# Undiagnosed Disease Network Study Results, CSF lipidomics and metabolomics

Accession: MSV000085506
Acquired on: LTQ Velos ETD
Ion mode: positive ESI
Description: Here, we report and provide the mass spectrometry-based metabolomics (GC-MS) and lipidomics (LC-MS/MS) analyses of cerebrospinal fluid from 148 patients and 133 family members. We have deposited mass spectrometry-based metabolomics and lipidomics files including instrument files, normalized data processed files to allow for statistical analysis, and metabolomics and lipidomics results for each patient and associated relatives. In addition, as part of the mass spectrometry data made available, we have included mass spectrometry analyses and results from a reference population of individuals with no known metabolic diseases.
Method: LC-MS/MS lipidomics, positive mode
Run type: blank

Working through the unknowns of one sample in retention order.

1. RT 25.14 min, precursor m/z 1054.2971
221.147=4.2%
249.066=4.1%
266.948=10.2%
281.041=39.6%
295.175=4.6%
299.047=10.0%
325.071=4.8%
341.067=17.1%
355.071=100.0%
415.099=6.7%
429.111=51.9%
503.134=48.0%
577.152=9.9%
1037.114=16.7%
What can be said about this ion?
Reads as siloxane background ion.

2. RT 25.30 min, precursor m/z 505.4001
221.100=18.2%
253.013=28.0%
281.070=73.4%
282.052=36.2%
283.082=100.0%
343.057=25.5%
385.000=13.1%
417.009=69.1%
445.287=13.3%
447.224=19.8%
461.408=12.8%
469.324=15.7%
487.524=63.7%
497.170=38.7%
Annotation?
Ion formula probably C30H53N2O4+. A better scan would help confirm this. Much of the strong signal is not assigned to this ion.

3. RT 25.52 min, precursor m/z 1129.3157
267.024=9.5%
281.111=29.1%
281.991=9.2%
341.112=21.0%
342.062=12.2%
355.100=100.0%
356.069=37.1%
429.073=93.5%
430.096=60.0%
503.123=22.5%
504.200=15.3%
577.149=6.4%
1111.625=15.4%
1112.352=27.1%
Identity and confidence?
Reads as siloxane background ion. A better scan would help confirm this.

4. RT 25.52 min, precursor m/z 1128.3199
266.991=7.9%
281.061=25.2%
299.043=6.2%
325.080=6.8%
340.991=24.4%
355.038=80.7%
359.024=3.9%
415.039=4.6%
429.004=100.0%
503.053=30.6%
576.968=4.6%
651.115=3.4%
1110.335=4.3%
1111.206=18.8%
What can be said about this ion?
Reads as siloxane background ion. A better scan would help confirm this.

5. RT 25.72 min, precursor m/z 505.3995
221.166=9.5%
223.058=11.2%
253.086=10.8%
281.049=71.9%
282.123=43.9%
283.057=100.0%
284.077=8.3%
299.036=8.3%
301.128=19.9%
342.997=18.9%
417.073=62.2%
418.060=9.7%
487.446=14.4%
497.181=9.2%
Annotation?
Ion formula probably C30H53N2O4+. A better scan would help confirm this. Much of the strong signal is not assigned to this ion.

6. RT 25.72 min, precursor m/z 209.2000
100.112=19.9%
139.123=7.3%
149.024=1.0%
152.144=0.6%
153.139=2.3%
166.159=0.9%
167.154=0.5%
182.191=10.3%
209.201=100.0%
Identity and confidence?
Ion C13H25N2+, likely [M+H]+ of C13H24N2; structure open.
Peak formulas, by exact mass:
- m/z 209.201 C13H25N2+ precursor
- m/z 182.191 C12H24N+ (loss of HCN)
- m/z 166.159 C11H20N+ (loss of C2H5N)
- m/z 153.139 C9H17N2+ (loss of C4H8)
- m/z 139.123 C8H15N2+ (loss of C5H10)
- m/z 100.112 C6H14N+

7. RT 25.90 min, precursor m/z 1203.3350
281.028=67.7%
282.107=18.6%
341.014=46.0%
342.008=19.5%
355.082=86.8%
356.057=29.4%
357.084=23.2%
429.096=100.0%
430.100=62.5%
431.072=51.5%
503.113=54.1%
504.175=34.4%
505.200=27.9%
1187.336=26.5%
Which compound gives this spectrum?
Reads as siloxane background ion. A better scan would help confirm this.

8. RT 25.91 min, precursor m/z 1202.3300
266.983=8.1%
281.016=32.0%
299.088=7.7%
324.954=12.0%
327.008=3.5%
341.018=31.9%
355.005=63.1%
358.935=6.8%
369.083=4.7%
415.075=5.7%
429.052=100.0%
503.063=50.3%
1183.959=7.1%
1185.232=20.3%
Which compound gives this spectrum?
Reads as siloxane background ion. A better scan would help confirm this.

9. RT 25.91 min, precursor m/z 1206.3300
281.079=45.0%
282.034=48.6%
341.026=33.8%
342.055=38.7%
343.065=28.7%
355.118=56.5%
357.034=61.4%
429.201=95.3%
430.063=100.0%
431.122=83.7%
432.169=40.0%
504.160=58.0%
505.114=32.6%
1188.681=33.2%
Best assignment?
Reads as siloxane background ion. A better scan would help confirm this.

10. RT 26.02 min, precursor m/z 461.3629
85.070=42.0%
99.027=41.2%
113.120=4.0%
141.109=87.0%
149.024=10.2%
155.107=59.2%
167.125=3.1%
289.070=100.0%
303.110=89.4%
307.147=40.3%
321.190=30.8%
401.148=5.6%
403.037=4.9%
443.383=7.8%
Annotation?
Ion formula C29H49O4+; adduct and structure open. A better scan would help confirm this. Much of the strong signal is not assigned to this ion.

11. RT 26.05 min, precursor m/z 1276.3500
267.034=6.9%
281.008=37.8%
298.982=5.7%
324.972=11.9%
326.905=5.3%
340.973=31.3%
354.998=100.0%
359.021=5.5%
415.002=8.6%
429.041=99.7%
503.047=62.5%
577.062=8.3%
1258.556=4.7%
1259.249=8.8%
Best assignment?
Reads as siloxane background ion. A better scan would help confirm this.

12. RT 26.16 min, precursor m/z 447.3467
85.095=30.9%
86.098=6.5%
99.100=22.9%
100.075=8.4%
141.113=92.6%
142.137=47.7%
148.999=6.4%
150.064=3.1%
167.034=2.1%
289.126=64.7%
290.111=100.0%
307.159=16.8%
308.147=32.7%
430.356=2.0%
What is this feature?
Ion formula probably C28H47O4+. A better scan would help confirm this. Much of the strong signal is not assigned to this ion.

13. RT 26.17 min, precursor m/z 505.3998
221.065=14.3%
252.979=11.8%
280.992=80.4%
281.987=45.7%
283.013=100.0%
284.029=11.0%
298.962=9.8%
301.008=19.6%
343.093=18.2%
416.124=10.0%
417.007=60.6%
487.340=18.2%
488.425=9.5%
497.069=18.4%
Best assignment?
Ion formula probably C30H53N2O4+. A better scan would help confirm this. Much of the strong signal is not assigned to this ion.

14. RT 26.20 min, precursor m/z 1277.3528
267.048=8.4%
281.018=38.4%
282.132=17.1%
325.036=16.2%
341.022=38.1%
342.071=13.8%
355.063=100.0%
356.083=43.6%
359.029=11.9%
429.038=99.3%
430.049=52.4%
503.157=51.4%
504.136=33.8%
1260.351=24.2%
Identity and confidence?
Reads as siloxane background ion. A better scan would help confirm this.

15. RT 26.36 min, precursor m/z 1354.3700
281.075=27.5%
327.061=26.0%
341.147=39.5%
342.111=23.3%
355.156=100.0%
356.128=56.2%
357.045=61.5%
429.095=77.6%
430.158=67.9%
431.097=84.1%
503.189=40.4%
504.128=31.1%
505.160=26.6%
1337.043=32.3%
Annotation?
Reads as siloxane background ion. A better scan would help confirm this.

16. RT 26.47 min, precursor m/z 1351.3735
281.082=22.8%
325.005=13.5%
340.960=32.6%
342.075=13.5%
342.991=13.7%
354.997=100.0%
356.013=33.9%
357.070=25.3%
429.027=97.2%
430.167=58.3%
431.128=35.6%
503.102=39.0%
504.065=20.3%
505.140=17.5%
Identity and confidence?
Reads as siloxane background ion. A better scan would help confirm this.

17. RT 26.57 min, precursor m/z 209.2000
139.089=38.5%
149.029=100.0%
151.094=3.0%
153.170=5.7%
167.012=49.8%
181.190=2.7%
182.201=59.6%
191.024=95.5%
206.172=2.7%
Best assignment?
Ion formula probably C13H25N2+. A better scan would help confirm this. Much of the strong signal is not assigned to this ion.

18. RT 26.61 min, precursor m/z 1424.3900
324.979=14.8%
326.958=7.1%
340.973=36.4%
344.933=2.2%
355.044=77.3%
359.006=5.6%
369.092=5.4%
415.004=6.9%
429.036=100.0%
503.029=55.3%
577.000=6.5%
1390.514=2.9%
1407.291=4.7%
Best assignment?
Reads as siloxane background ion. A better scan would help confirm this.

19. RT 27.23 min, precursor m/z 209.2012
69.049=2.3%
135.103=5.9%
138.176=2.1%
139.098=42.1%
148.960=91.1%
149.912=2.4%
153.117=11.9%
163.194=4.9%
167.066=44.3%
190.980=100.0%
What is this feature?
Ion formula probably C13H25N2+. A better scan would help confirm this. Much of the strong signal is not assigned to this ion.

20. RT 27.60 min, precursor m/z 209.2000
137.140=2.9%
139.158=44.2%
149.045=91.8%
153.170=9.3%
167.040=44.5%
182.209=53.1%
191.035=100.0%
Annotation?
Ion formula probably C13H25N2+. A better scan would help confirm this. Much of the strong signal is not assigned to this ion.

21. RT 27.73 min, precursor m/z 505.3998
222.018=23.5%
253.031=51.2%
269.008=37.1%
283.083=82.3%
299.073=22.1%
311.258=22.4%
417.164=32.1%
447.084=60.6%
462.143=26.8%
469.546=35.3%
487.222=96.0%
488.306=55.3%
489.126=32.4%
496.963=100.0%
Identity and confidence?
Ion formula probably C30H53N2O4+. A better scan would help confirm this.

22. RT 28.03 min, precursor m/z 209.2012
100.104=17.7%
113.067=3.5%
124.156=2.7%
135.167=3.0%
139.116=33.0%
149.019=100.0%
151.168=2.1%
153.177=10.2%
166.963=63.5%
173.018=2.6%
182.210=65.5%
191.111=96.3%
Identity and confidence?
Ion formula C13H25N2+; adduct and structure open. A better scan would help confirm this. Much of the strong signal is not assigned to this ion.

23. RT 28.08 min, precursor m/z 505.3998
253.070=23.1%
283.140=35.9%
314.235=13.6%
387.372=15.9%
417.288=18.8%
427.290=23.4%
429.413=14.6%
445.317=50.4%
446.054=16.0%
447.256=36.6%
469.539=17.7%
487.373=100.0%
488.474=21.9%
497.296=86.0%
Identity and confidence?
Ion formula C30H53N2O4+; adduct and structure open. A better scan would help confirm this.

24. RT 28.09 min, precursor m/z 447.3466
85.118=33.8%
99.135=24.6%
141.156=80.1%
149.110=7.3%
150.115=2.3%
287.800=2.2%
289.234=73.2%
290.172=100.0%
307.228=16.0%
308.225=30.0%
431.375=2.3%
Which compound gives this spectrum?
Ion formula probably C28H47O4+. A better scan would help confirm this. Much of the strong signal is not assigned to this ion.

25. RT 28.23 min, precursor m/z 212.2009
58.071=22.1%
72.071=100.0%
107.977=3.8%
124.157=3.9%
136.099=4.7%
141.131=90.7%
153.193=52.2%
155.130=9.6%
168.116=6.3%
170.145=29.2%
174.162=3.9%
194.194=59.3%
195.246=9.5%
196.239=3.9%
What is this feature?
Ion formula probably C13H26NO+. A better scan would help confirm this. Much of the strong signal is not assigned to this ion.

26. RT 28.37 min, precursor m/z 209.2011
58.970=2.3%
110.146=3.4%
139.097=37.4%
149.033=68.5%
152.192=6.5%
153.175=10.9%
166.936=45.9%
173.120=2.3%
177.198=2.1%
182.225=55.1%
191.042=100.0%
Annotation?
Ion formula C13H25N2+; adduct and structure open. A better scan would help confirm this. Much of the strong signal is not assigned to this ion.

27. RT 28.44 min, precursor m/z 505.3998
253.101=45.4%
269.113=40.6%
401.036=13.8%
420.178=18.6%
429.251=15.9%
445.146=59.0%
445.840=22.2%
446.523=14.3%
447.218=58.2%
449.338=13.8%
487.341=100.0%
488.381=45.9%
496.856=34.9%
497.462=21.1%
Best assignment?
Ion formula probably C30H53N2O4+. A better scan would help confirm this. Much of the strong signal is not assigned to this ion.

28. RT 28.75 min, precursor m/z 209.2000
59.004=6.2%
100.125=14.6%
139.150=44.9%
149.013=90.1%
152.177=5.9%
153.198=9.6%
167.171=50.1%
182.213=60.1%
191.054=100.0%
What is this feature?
Ion formula probably C13H25N2+. A better scan would help confirm this. Much of the strong signal is not assigned to this ion.

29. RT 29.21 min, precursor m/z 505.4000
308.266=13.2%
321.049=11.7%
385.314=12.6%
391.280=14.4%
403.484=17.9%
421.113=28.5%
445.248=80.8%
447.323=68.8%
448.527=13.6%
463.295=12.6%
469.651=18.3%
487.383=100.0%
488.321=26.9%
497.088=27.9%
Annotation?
Ion formula probably C30H53N2O4+. A better scan would help confirm this.
